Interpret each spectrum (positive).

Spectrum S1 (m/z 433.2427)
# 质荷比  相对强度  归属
344.200  18  C19H26N3O3+ (C3H7NO2 lost)
286.175  48
245.132  62  C14H17N2O2+ (C8H16N2O3 lost)
217.128  44
197.130  33  C10H17N2O2+
189.129  18  C13H17O+
173.129  9  C8H17N2O2+
169.136  26  C9H17N2O+
161.092  14  C6H13N2O3+
120.082  23  C8H10N+
86.101  5
72.082  49  C4H10N+
71.089  5
70.069  100
Annotation: C22H33N4O5+; most likely C22H32N4O5 as [M+H]+. No structure assigned. Class: Polypeptides. RT = 1.1 min.
Candidates for C22H32N4O5 [M+H]+, with the chance of each: CC(NC(=O)C(NC(=O)C1CCCN1C(=O)C(N)Cc1ccccc1)C(C)C)C(=O)O (in silico) 0.22; something else 0.78

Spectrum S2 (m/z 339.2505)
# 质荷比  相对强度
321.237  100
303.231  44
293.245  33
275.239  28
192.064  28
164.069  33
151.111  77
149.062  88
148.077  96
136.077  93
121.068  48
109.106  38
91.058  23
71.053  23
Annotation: Losses from the precursor: 2 H2O to 303.231, CH2O2 + H2O to 275.239. No formula scored well. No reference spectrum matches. RT = 1.1 min

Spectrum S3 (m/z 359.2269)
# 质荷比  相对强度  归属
357.179  30
185.163  50
169.104  20  C13H13+ (C3H18N4O5 lost)
157.096  20
147.079  75  C5H11N2O3+
143.119  20  C7H15N2O+
129.108  20
109.100  20
102.060  20
88.038  20
87.058  20
86.099  97  C5H12N+
72.083  100  C4H10N+
69.073  20
Annotation: C16H31N4O5+; most likely C16H30N4O5 as [M+H]+. No structure assigned. This spectrum alone may not be enough to confirm it. RT = 1.1 min.
Candidates for C16H30N4O5 [M+H]+, with the chance of each: Gln-Val-Leu, CC(C)CC(NC(=O)C(NC(=O)C(N)CCC(N)=O)C(C)C)C(=O)O 0.13; Gln-Val-Ile, CCC(C)C(NC(=O)C(NC(=O)C(N)CCC(N)=O)C(C)C)C(=O)O 0.07; Gln-Leu-Val, CC(C)CC(NC(=O)C(N)CCC(N)=O)C(=O)NC(C(=O)O)C(C)C 0.04; something else 0.76

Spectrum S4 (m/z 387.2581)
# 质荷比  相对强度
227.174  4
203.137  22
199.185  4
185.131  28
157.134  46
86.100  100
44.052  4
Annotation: Tentative composition C18H35N4O5+. This spectrum alone may not be enough to confirm it. Some main peaks are unassigned, so the spectrum may be mixed. RT = 1.1 min

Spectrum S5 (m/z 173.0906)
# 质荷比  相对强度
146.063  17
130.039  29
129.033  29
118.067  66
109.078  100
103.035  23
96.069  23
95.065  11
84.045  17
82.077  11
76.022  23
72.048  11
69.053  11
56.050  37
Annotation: No formula scored well. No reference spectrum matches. RT = 1.1 min

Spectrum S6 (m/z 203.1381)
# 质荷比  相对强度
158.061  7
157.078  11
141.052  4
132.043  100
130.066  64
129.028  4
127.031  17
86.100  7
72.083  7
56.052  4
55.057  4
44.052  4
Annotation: Tentative composition C9H19N2O3+. This spectrum alone may not be enough to confirm it. Some main peaks are unassigned, so the spectrum may be mixed. RT = 1.1 min

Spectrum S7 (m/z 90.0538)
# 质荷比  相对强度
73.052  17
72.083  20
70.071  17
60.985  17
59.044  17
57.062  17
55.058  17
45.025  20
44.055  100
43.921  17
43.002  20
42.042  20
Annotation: Tentative composition C3H8NO2+. A better scan would help confirm this. Some main peaks are unassigned, so the spectrum may be mixed. RT = 1.1 min

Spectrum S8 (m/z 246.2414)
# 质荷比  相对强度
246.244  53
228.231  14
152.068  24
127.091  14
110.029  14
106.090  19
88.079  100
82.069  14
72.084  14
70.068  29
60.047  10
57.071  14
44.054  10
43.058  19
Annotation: Tentative composition C14H32NO2+. A better scan would help confirm this. Some main peaks are unassigned, so the spectrum may be mixed. RT = 1.1 min

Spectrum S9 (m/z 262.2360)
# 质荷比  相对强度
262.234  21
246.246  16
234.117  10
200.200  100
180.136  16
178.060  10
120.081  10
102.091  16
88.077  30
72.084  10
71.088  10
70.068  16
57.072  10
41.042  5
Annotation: Tentative composition C14H32NO3+. RT = 1.1 min

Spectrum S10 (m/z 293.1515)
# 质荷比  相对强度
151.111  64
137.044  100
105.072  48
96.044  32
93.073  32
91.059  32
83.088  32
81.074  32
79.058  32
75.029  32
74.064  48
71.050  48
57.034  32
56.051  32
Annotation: Low-mass fragments fit 57.034 C3H5O+, 56.051 C3H6N+. No formula scored well. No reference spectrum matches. RT = 1.1 min

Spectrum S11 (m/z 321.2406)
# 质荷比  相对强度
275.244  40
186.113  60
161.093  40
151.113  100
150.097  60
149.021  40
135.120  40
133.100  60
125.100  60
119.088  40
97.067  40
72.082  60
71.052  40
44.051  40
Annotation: Low-mass fragments fit 72.082 C4H10N+, 44.051 C2H6N+. No formula scored well. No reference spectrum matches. RT = 1.1 min

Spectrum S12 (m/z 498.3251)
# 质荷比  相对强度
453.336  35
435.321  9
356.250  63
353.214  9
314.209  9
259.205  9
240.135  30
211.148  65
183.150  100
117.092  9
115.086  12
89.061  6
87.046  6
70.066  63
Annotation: Tentative composition C23H48NO10+. This spectrum alone may not be enough to confirm it. RT = 1.1 min

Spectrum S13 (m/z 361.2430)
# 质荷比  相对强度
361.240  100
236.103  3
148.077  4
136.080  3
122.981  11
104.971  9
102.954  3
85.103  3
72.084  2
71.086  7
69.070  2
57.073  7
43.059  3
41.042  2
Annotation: Low-mass fragments fit 85.103 C6H13+, 71.086 C5H11+, 69.070 C5H9+. No formula scored well. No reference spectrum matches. RT = 1.1 min

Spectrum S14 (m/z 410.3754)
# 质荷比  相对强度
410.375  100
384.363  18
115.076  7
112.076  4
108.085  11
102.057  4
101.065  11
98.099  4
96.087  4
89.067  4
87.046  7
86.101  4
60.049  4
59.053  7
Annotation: Low-mass fragments fit 102.057 C4H8NO2+, 98.099 C6H12N+. No formula scored well. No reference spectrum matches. RT = 1.1 min

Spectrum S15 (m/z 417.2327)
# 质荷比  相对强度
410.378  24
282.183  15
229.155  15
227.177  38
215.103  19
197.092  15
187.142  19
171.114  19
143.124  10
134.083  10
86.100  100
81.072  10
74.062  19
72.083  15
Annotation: Tentative composition C18H33N4O7+. This spectrum alone may not be enough to confirm it. Some main peaks are unassigned, so the spectrum may be mixed. RT = 1.1 min

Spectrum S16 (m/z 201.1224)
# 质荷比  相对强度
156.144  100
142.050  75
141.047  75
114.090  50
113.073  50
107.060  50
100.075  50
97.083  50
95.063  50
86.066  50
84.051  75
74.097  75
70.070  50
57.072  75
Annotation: Losses from the precursor: C3H9N to 142.050. Low-mass fragments fit 74.097 C4H12N+. No formula scored well. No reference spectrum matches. RT = 1.1 min

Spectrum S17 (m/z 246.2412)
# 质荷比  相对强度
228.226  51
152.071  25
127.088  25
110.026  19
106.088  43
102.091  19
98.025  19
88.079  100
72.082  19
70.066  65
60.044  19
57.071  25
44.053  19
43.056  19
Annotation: Tentative composition C14H32NO2+. RT = 1.1 min

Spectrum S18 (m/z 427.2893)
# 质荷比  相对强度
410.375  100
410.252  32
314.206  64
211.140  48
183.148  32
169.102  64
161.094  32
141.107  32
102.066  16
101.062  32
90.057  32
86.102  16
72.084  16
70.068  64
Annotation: Low-mass fragments fit 102.066 C3H8N3O+, 101.062 C5H9O2+. No formula scored well. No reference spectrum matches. RT = 1.1 min

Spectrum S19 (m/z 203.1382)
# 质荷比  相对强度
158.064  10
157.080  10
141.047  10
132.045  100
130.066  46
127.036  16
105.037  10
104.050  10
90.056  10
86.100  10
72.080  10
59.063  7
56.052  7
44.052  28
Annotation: Tentative composition C9H19N2O3+. This spectrum alone may not be enough to confirm it. Some main peaks are unassigned, so the spectrum may be mixed. RT = 1.1 min

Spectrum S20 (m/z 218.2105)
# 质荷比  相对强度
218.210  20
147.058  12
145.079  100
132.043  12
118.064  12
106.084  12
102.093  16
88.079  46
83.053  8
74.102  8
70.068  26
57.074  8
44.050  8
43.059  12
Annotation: Tentative composition C12H28NO2+. A better scan would help confirm this. Some main peaks are unassigned, so the spectrum may be mixed. RT = 1.1 min

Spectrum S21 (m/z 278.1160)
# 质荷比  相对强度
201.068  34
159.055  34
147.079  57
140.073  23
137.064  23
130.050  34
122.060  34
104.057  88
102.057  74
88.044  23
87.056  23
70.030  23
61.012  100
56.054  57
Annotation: Low-mass fragments fit 102.057 C4H8NO2+, 87.056 C3H7N2O+, 70.030 C3H4NO+. Formula candidates: C10H20N3O4S+ 0.09. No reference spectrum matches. RT = 1.2 min

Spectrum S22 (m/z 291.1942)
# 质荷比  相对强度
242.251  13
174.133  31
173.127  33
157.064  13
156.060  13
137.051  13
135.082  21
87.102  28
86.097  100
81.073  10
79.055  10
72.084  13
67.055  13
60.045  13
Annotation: Low-mass fragments fit 86.097 C5H12N+, 79.055 C6H7+, 67.055 C5H7+, 60.045 C2H6NO+. Often a marker: 86.097 (leucine or isoleucine immonium); isomers are possible. No formula scored well. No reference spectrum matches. RT = 1.2 min

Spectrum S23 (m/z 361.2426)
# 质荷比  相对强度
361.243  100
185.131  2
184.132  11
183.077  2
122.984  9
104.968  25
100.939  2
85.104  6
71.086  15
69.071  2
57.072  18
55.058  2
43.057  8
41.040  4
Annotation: Low-mass fragments fit 71.086 C5H11+, 69.071 C5H9+, 41.040 C3H5+. No formula scored well. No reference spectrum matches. RT = 1.2 min

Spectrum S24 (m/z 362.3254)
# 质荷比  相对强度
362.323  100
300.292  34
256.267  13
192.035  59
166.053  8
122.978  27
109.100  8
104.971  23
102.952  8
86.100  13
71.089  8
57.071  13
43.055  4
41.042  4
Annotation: Low-mass fragments fit 57.071 C4H9+, 43.055 C3H7+. No formula scored well. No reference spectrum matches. RT = 1.2 min

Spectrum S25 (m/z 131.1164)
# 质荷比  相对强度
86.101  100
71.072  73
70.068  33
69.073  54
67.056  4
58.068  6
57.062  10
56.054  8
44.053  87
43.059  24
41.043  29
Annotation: Tentative composition C6H15N2O+. This spectrum alone may not be enough to confirm it. Some main peaks are unassigned, so the spectrum may be mixed. RT = 1.2 min

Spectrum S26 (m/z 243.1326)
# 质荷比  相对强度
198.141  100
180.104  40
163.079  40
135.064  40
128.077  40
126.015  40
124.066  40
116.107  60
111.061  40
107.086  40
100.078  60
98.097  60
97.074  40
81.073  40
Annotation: Tentative composition C11H19N2O4+. This spectrum alone may not be enough to confirm it. Some main peaks are unassigned, so the spectrum may be mixed. RT = 1.2 min

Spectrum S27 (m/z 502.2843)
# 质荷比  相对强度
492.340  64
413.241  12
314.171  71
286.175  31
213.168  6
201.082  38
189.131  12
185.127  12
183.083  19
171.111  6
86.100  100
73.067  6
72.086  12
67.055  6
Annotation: Low-mass fragments fit 73.067 C4H9O+, 67.055 C5H7+. No formula scored well. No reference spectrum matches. RT = 1.2 min

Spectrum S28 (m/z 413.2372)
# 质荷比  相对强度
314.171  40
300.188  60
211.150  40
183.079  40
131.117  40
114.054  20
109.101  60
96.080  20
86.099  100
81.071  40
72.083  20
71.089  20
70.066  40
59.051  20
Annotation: Low-mass fragments fit 86.099 C5H12N+, 81.071 C6H9+, 72.083 C4H10N+, 70.066 C4H8N+, 59.051 C3H7O+. Often a marker: 86.099 (leucine or isoleucine immonium), 70.066 (proline immonium); isomers are possible. No formula scored well. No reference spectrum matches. RT = 1.2 min

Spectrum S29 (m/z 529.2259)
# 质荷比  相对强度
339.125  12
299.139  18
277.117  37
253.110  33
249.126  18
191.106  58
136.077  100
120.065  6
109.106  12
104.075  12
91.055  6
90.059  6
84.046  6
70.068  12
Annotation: Low-mass fragments fit 120.065 C4H10NO3+, 91.055 C7H7+, 84.046 C4H6NO+. No formula scored well. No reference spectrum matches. RT = 1.2 min

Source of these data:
Sample origin: Haliotis discus hannai
Acquired on: ABI Sciex 5600 TripleTOF
Study design: Juvenile Pacific abalone were acclimated at 10 °C or 30 °C for 62 days, then exposed to acute 31 °C heat stress. Hepatopancreas metabolomes were compared before and after heat exposure to study metabolic adaptation to heat.
Treatment: 31 °C acute heat for 3 hours
Method: positive ion mode, HILIC
Acclimation: 30 °C for 62 days
Material: hepatopancreas
Sample: chromatography: HILIC; Acquity UPLC BEH Amide (100 x 2.1mm, 1.7µm)
Study: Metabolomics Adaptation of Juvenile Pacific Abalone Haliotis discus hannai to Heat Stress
